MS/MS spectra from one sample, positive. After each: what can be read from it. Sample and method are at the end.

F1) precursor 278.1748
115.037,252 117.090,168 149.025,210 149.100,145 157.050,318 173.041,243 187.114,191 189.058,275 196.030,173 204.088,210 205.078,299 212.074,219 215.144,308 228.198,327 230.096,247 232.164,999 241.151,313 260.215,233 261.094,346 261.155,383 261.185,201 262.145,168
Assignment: Best ion formula, uncertain: C16H24NO3+. Retention time: 208 s.

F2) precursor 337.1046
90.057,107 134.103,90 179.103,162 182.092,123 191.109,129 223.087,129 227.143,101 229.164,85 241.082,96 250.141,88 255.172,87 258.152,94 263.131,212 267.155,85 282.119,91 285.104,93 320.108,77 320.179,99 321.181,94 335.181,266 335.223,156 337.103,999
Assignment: Ion formula C18H18NaO5+; adduct and structure open. This ion alone may not settle the call. Retention time: 208 s.

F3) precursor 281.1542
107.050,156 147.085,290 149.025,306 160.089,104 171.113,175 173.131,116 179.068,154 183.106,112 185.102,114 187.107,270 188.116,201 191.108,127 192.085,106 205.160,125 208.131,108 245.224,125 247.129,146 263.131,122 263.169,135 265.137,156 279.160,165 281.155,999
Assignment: Unknown. Retention time: 209 s.

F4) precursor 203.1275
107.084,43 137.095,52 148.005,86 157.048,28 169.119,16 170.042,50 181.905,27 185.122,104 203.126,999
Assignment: Ion formula C10H19O4+; adduct and structure open. A better scan would help confirm this. Retention time: 210 s.

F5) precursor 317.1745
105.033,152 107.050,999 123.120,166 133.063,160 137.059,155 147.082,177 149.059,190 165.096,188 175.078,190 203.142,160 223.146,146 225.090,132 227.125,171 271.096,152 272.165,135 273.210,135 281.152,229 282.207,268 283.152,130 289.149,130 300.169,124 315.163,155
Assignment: C19H25O4+; most likely C19H24O4 as [M+H]+. No structure assigned. Much of the strong signal is not assigned to this ion. Retention time: 211 s.

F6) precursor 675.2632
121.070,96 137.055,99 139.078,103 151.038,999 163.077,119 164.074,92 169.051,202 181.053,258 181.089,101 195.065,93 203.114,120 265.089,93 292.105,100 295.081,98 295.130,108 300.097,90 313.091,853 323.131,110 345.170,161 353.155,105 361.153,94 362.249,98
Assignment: [M+H]+ of C34H42O14; a weak lead is COc1cc(CC(CO)C(CO)Cc2ccc(OC3OC(COC(=O)c4ccc(O)c(OC)c4)C(O)C(O)C3O)c(OC)c2)ccc1O or something close to it. A better scan would help confirm this. Retention time: 212 s.
Peaks: 353.155: C25H21O2+; 345.170: C20H25O5+; 323.131: C13H23O9+; 313.091: C14H17O8+; 295.130: C19H19O3+; 295.081: C14H15O7+; 195.065: C10H11O4+; 151.038: C8H7O3+
Structure candidates for C34H42O14 [M+H]+, most likely first: COc1cc(CC(CO)C(CO)Cc2ccc(OC3OC(COC(=O)c4ccc(O)c(OC)c4)C(O)C(O)C3O)c(OC)c2)ccc1O (39%); other (61%)

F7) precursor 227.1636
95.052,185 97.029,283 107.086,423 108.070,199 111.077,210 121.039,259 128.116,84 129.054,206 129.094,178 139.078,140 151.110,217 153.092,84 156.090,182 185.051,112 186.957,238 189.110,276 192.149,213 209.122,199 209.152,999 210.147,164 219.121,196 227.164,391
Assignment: C13H23O3+; most likely C13H22O3 as [M+H]+. No structure assigned. Retention time: 212 s.

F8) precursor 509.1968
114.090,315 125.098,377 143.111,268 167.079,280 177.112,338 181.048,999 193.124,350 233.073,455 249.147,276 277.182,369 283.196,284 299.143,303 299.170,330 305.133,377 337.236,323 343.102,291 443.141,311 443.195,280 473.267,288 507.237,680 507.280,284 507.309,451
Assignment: Best ion formula, uncertain: C25H33O11+. A better scan would help confirm this. Retention time: 213 s.

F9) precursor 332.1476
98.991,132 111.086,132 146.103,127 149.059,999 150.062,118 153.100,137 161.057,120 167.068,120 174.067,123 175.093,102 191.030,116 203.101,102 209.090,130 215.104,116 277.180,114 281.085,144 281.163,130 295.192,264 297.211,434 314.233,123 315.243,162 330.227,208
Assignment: Best ion formula, uncertain: C18H22NO5+. A better scan would help confirm this. Much of the strong signal is not assigned to this ion. Retention time: 213 s.

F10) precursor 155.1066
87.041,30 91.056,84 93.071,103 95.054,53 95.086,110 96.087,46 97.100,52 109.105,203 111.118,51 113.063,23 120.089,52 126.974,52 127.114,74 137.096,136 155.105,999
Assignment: Ion formula C9H15O2+; adduct and structure open. A better scan would help confirm this. Retention time: 213 s.

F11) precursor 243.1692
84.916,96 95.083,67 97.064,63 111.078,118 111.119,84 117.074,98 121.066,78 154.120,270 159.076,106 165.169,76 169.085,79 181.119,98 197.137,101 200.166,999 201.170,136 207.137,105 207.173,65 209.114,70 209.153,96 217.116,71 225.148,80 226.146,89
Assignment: Best ion formula, uncertain: C12H23N2O3+. Retention time: 213 s.
Peaks: 200.166: C11H22NO2+; 169.085: C9H13O3+; 159.076: C6H11N2O3+; 121.066: C8H9O+; 97.064: C6H9O+

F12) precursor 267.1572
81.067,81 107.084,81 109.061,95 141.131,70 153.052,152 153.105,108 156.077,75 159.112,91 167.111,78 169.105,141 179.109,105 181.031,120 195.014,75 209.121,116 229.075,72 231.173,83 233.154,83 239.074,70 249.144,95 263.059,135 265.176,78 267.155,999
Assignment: Best ion formula, uncertain: C13H24NaO4+. A better scan would help confirm this. Retention time: 214 s.

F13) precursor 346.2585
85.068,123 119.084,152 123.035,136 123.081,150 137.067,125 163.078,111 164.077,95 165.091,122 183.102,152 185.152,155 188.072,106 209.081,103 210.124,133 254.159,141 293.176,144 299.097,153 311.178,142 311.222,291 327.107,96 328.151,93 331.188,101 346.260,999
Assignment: Best ion formula, uncertain: C18H36NO5+. A better scan would help confirm this. Retention time: 214 s.

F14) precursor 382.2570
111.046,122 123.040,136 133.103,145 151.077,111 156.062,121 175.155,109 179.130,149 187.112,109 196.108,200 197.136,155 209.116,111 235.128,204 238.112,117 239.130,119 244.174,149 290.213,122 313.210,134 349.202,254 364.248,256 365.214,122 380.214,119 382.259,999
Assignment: Best ion formula, uncertain: C21H36NO5+. A better scan would help confirm this. Retention time: 215 s.

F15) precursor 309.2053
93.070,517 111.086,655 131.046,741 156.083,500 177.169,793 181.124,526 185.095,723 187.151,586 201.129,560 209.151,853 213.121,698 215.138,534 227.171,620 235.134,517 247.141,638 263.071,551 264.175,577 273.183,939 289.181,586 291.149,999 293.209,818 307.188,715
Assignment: Ion formula C18H29O4+; adduct and structure open. A better scan would help confirm this. Much of the strong signal is not assigned to this ion. Retention time: 217 s.

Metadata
Organism or sample type: Homo sapiens
Instrument: maXis
Study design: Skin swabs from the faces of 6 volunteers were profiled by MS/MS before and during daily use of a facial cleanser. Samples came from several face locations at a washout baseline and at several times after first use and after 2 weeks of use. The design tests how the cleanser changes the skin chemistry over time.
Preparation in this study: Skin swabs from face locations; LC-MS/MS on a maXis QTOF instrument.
This injection: time: day 1, 4 hours after first use; material: facial skin swab; treatment: Colgate facial cleanser
Study: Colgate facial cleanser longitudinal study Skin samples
